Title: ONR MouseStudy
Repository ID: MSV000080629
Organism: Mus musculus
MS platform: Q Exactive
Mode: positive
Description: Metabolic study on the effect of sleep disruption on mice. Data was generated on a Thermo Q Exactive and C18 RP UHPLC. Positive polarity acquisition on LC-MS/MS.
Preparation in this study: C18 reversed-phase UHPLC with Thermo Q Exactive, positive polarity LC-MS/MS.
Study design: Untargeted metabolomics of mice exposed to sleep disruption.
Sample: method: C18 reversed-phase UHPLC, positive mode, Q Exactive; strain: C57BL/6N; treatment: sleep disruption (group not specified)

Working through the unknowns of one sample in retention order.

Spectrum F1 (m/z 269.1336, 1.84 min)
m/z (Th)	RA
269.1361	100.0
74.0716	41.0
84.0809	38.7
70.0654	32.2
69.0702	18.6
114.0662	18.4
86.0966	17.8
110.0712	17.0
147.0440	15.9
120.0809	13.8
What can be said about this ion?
By mass alone: 120.0809 C8H10N+, 86.0966 C5H12N+, 84.0809 C5H10N+, 74.0716 C2H8N3+, 70.0654 C4H8N+, 69.0702 C5H9+.

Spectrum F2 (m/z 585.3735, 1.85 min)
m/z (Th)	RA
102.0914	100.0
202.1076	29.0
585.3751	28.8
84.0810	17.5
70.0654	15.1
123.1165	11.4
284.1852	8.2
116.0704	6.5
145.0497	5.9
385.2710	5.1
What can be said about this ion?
Best ion formula, uncertain: C30H53N2O9+.
Possible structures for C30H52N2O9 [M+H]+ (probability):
  CC1(C)CC(OC(=O)CCC(=O)OC2CC(C)(C)N(CCOC(=O)CCC(=O)O)C(C)(C)C2)CC(C)(C)N1CCO (in silico) (0.10)
  none of these (0.90)
Peak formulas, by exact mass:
  585.3751 = precursor
  385.2710 = C20H37N2O5+
  284.1852 = C15H26NO4+
  202.1076 = C9H16NO4+
  145.0497 = C6H9O4+
  123.1165 = C9H15+
  116.0704 = C5H10NO2+
  102.0914 = C5H12NO+
  84.0810 = C5H10N+
  70.0654 = C4H8N+

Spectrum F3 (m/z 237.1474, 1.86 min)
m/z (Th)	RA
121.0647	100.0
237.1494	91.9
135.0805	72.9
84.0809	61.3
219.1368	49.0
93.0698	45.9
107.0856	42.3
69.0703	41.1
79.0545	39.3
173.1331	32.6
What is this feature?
Precursor loses H2O to 219.1368. By mass alone: 173.1331 C13H17+, 107.0856 C8H11+, 93.0698 C7H9+, 84.0809 C5H10N+, 79.0545 C6H7+, 69.0703 C5H9+.

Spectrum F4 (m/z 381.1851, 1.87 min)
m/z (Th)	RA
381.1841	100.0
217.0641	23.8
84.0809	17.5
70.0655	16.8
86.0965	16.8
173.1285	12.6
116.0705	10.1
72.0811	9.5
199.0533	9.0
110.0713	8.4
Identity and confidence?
By mass alone: 116.0705 C5H10NO2+, 86.0965 C5H12N+, 84.0809 C5H10N+, 72.0811 C4H10N+, 70.0655 C4H8N+.

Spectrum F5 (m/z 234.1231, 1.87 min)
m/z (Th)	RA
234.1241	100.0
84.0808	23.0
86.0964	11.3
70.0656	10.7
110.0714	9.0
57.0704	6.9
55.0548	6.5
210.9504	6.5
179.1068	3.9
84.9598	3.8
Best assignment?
Best ion formula, uncertain: C12H16N3O2+. A better scan would help confirm this.
Peak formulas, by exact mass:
  234.1241 = precursor
  179.1068 = C11H15O2+
  110.0714 = C5H8N3+
  86.0964 = C5H12N+
  84.0808 = C5H10N+
  70.0656 = C4H8N+
  57.0704 = C4H9+
  55.0548 = C4H7+

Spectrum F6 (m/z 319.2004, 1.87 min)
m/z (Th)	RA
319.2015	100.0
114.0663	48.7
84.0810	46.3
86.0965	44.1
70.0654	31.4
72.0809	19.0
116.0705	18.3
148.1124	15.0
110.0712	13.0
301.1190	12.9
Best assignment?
Best ion formula, uncertain: C18H27N2O3+.
Peak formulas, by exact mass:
  319.2015 = precursor
  148.1124 = C10H14N+
  116.0705 = C5H10NO2+
  86.0965 = C5H12N+
  84.0810 = C5H10N+
  72.0809 = C4H10N+
  70.0654 = C4H8N+

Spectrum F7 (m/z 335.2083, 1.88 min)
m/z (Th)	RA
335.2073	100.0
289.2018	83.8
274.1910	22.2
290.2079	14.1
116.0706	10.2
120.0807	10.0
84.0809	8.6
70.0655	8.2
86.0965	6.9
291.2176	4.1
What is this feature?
Best ion formula, uncertain: C17H27N4O3+. A better scan would help confirm this.
Peak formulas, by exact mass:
  335.2073 = precursor
  291.2176 = C16H27N4O+
  289.2018 = C16H25N4O+
  274.1910 = C16H24N3O+
  120.0807 = C8H10N+
  116.0706 = C5H10NO2+
  86.0965 = C5H12N+
  84.0809 = C5H10N+
  70.0655 = C4H8N+

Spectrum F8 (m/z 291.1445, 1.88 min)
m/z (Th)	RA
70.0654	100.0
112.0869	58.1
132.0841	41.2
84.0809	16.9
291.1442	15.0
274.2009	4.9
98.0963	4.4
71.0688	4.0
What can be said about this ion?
By mass alone: 84.0809 C5H10N+, 70.0654 C4H8N+.

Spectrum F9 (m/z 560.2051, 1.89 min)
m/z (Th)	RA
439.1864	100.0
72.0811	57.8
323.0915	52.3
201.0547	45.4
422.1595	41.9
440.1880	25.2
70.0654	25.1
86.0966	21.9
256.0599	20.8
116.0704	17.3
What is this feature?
By mass alone: 116.0704 C5H10NO2+, 86.0966 C5H12N+, 72.0811 C4H10N+, 70.0654 C4H8N+.

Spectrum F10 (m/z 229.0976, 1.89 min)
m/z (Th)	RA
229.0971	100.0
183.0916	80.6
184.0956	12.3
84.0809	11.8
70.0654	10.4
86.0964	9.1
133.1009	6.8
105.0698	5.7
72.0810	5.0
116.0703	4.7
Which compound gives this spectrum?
Best ion formula, uncertain: C13H13N2O2+.
Possible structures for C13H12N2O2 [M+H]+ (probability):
  CC1=NC(C(=O)O)Cc2c1[nH]c1ccccc21 (0.31)
  none of these (0.69)
Peak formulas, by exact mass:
  229.0971 = precursor
  183.0916 = C12H11N2+
  133.1009 = C10H13+
  105.0698 = C8H9+
  70.0654 = C4H8N+

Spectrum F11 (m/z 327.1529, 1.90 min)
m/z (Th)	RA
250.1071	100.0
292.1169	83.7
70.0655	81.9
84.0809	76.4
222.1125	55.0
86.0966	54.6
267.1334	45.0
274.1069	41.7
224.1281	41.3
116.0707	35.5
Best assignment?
Formula candidates: C15H23N2O6+ (score 0.08, explains 93%). Precursor loses H2O + NH3 to 292.1169, C2H4O2 to 267.1334. By mass alone: 116.0707 C5H10NO2+, 86.0966 C5H12N+, 84.0809 C5H10N+, 70.0655 C4H8N+.

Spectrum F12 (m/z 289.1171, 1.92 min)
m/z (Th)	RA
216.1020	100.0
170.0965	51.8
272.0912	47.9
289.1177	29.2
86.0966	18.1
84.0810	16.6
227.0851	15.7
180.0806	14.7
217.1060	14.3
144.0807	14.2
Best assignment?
Tentatively O=C(O)CCC1NC(C(=O)O)Cc2c1[nH]c1ccccc21 (C15H16N2O4, [M+H]+). Class: Harmala alkaloids.
Possible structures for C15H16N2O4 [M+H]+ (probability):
  O=C(O)CCC1NC(C(=O)O)Cc2c1[nH]c1ccccc21 (0.55)
  O=C(O)CCC1(C(=O)O)NCCc2c1[nH]c1ccccc21 (0.04)
  none of these (0.41)
Peak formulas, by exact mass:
  289.1177 = precursor
  272.0912 = C15H14NO4+
  216.1020 = C13H14NO2+
  180.0806 = C13H10N+
  170.0965 = C12H12N+
  144.0807 = C10H10N+
  86.0966 = C5H12N+
  84.0810 = C5H10N+

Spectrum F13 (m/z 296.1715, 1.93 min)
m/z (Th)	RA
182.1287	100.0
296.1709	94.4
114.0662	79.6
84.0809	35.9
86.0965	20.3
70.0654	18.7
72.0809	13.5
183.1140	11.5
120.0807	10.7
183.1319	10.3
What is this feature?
By mass alone: 120.0807 C8H10N+, 86.0965 C5H12N+, 84.0809 C5H10N+, 72.0809 C4H10N+, 70.0654 C4H8N+.

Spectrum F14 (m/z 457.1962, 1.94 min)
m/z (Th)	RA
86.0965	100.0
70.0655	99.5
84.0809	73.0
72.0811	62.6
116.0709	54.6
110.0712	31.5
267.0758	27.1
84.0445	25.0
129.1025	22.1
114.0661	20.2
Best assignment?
By mass alone: 116.0709 C5H10NO2+, 86.0965 C5H12N+, 84.0809 C5H10N+, 84.0445 C4H6NO+, 72.0811 C4H10N+, 70.0655 C4H8N+.

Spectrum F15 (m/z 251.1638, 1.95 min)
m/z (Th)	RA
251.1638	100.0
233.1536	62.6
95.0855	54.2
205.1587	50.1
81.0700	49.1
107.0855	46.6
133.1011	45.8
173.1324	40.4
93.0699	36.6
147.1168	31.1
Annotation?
C15H23O3+; most likely C15H22O3 as [M+H]+. No structure assigned.
Peak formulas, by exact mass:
  251.1638 = precursor
  233.1536 = C15H21O2+
  205.1587 = C14H21O+
  173.1324 = C13H17+
  147.1168 = C11H15+
  133.1011 = C10H13+
  107.0855 = C8H11+
  95.0855 = C7H11+
  93.0699 = C7H9+
  81.0700 = C6H9+

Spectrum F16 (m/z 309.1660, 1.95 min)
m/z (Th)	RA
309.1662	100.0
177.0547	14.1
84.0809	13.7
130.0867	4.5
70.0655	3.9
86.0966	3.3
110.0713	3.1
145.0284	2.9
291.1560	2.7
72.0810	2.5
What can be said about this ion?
Precursor loses H2O to 291.1560. By mass alone: 86.0966 C5H12N+, 84.0809 C5H10N+, 72.0810 C4H10N+, 70.0655 C4H8N+.

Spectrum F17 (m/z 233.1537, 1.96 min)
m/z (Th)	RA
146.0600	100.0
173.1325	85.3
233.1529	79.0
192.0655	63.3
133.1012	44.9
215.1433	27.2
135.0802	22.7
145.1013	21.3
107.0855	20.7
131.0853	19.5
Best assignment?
Precursor loses H2O to 215.1433, C2H4O2 to 173.1325. By mass alone: 173.1325 C13H17+, 145.1013 C11H13+, 133.1012 C10H13+, 131.0853 C10H11+, 107.0855 C8H11+.

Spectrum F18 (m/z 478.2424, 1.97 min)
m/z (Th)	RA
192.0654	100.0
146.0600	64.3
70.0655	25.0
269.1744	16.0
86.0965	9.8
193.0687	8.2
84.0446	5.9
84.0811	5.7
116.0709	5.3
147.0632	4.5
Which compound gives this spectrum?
Best ion formula, uncertain: C25H36NO8+.
Peak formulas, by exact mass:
  269.1744 = C15H25O4+
  192.0654 = C10H10NO3+
  146.0600 = C9H8NO+
  116.0709 = C5H10NO2+
  86.0965 = C5H12N+
  84.0811 = C5H10N+
  84.0446 = C4H6NO+
  70.0655 = C4H8N+

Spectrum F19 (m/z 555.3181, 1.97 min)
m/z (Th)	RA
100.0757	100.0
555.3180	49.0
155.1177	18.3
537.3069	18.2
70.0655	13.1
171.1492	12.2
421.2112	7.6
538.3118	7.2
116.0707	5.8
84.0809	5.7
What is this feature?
C30H43N4O6+; most likely C30H42N4O6 as [M+H]+. No structure assigned. A better scan would help confirm this.
Peak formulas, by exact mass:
  555.3180 = precursor
  537.3069 = C30H41N4O5+
  171.1492 = C9H19N2O+
  155.1177 = C8H15N2O+
  116.0707 = C5H10NO2+
  100.0757 = C5H10NO+
  84.0809 = C5H10N+
  70.0655 = C4H8N+

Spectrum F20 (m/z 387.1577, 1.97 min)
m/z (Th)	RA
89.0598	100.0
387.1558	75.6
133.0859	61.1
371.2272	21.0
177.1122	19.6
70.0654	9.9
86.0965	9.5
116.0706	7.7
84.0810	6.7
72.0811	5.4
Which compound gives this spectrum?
By mass alone: 116.0706 C5H10NO2+, 89.0598 C4H9O2+, 86.0965 C5H12N+, 84.0810 C5H10N+, 72.0811 C4H10N+, 70.0654 C4H8N+.

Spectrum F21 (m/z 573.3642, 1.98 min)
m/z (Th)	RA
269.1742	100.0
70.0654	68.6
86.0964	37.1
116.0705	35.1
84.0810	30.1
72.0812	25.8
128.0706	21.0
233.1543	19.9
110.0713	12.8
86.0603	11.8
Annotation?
By mass alone: 116.0705 C5H10NO2+, 86.0964 C5H12N+, 86.0603 C4H8NO+, 84.0810 C5H10N+, 72.0812 C4H10N+, 70.0654 C4H8N+.

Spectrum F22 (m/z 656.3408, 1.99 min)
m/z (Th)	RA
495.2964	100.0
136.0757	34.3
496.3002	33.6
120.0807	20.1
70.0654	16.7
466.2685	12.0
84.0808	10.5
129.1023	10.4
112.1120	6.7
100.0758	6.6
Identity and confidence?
By mass alone: 120.0807 C8H10N+, 112.1120 C7H14N+, 84.0808 C5H10N+, 70.0654 C4H8N+.

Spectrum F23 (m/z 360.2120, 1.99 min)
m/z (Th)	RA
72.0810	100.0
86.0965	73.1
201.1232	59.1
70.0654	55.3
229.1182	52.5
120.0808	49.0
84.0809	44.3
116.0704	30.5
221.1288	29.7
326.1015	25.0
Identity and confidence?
[M+H]+ of C16H29N3O6; a weak lead is Glu-Ile-Val, CCC(C)C(NC(=O)C(N)CCC(=O)O)C(=O)NC(C(=O)O)C(C)C or something close to it. A better scan would help confirm this.
Possible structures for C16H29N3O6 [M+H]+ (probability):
  Glu-Ile-Val, CCC(C)C(NC(=O)C(N)CCC(=O)O)C(=O)NC(C(=O)O)C(C)C (0.31)
  Glu-Leu-Val, CC(C)CC(NC(=O)C(N)CCC(=O)O)C(=O)NC(C(=O)O)C(C)C (0.08)
  none of these (0.61)
Peak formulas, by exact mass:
  229.1182 = C10H17N2O4+
  201.1232 = C9H17N2O3+
  120.0808 = C8H10N+
  116.0704 = C5H10NO2+
  86.0965 = C5H12N+
  84.0809 = C5H10N+
  72.0810 = C4H10N+
  70.0654 = C4H8N+

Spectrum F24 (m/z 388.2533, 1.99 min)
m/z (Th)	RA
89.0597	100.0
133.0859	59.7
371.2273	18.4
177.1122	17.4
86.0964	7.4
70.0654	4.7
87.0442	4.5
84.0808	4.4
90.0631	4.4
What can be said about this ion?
Likely Octaethylene glycol, OCCOCCOCCOCCOCCOCCOCCOCCO (C16H34O9, [M+NH4]+).
Possible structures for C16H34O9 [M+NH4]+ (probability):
  Octaethylene glycol, OCCOCCOCCOCCOCCOCCOCCOCCO (0.89)
  none of these (0.11)
Peak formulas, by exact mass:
  371.2273 = C16H35O9+
  177.1122 = C8H17O4+ (piece *CCOCCOCCOCCO)
  133.0859 = C6H13O3+ (piece *CCOCCOCCO)
  89.0597 = C4H9O2+ (piece *CCOCCO)
  87.0442 = C4H7O2+

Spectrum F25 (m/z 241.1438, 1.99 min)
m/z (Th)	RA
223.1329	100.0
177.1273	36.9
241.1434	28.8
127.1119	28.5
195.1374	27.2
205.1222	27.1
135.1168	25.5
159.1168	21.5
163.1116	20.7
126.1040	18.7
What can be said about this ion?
Precursor loses H2O to 223.1329, 2 H2O to 205.1222, CH2O2 + H2O to 177.1273. By mass alone: 135.1168 C10H15+.

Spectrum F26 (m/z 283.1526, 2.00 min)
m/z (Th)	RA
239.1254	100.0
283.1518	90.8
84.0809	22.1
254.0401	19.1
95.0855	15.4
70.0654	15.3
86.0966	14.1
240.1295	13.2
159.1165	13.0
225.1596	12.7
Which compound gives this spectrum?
By mass alone: 159.1165 C12H15+, 95.0855 C7H11+, 86.0966 C5H12N+, 84.0809 C5H10N+, 70.0654 C4H8N+.

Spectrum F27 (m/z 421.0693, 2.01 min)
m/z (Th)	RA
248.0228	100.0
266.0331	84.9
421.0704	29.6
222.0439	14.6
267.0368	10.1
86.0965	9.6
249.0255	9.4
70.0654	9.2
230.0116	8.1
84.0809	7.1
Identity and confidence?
Formula candidates: C18H17N2O8S+ (score 0.28, explains 97%). By mass alone: 86.0965 C5H12N+, 84.0809 C5H10N+, 70.0654 C4H8N+.

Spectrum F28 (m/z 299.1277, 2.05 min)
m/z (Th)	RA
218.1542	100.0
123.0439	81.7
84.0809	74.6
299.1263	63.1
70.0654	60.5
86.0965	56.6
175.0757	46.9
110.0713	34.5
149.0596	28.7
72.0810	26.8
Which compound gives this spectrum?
By mass alone: 86.0965 C5H12N+, 84.0809 C5H10N+, 72.0810 C4H10N+, 70.0654 C4H8N+.

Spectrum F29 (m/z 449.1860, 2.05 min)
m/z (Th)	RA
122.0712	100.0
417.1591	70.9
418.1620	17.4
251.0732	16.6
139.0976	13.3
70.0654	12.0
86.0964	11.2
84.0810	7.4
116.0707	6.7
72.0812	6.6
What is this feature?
Best ion formula, uncertain: C21H29N4O5S+.
Peak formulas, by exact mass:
  417.1591 = C20H25N4O4S+
  251.0732 = C13H15O3S+
  139.0976 = C6H11N4+
  122.0712 = C6H8N3+
  116.0707 = C5H10NO2+
  86.0964 = C5H12N+
  84.0810 = C5H10N+
  72.0812 = C4H10N+
  70.0654 = C4H8N+

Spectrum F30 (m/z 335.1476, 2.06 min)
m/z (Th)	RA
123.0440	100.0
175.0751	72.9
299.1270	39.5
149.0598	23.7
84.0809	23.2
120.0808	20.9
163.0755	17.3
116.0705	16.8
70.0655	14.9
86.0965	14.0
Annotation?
Precursor loses 2 H2O to 299.1270. By mass alone: 120.0808 C8H10N+, 116.0705 C5H10NO2+, 86.0965 C5H12N+, 84.0809 C5H10N+, 70.0655 C4H8N+.

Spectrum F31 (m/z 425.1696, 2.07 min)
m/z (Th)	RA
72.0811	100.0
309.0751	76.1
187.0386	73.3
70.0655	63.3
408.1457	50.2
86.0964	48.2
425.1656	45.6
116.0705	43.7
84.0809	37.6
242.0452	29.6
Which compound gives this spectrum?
C23H25N2O6+; most likely C23H24N2O6 as [M+H]+. No structure assigned. A better scan would help confirm this.
Peak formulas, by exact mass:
  408.1457 = C23H22NO6+
  309.0751 = C18H13O5+
  242.0452 = C13H8NO4+
  187.0386 = C11H7O3+
  116.0705 = C5H10NO2+
  86.0964 = C5H12N+
  84.0809 = C5H10N+
  72.0811 = C4H10N+
  70.0655 = C4H8N+

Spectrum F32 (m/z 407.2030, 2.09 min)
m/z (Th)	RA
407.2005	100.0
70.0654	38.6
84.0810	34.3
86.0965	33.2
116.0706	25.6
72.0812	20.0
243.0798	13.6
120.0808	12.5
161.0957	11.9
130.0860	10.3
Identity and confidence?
By mass alone: 120.0808 C8H10N+, 116.0706 C5H10NO2+, 86.0965 C5H12N+, 84.0810 C5H10N+, 72.0812 C4H10N+, 70.0654 C4H8N+.

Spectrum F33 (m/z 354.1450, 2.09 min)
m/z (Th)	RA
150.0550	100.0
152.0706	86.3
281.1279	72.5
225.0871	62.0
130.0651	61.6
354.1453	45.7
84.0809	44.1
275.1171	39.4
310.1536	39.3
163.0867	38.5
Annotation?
Tentatively Cc1ncc(CO)c(C2NC(C(=O)O)Cc3c2[nH]c2ccccc32)c1O (C19H19N3O4, [M+H]+).
Possible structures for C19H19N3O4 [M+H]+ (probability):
  Cc1ncc(CO)c(C2NC(C(=O)O)Cc3c2[nH]c2ccccc32)c1O (0.53)
  none of these (0.47)
Peak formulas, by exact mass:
  354.1453 = precursor
  310.1536 = C18H20N3O2+
  281.1279 = C17H17N2O2+
  275.1171 = C18H15N2O+
  225.0871 = C10H13N2O4+
  163.0867 = C9H11N2O+
  152.0706 = C8H10NO2+
  150.0550 = C8H8NO2+
  130.0651 = C9H8N+
  84.0809 = C5H10N+

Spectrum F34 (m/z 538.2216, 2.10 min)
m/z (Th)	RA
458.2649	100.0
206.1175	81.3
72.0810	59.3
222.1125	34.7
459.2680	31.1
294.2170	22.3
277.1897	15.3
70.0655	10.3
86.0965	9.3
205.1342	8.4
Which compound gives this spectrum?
C25H36N3O8S+; most likely C25H35N3O8S as [M+H]+. No structure assigned. A better scan would help confirm this.
Peak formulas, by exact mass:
  458.2649 = C25H36N3O5+
  294.2170 = C16H28N3O2+
  277.1897 = C16H25N2O2+
  222.1125 = C12H16NO3+
  206.1175 = C12H16NO2+
  205.1342 = C12H17N2O+
  86.0965 = C5H12N+
  72.0810 = C4H10N+
  70.0655 = C4H8N+
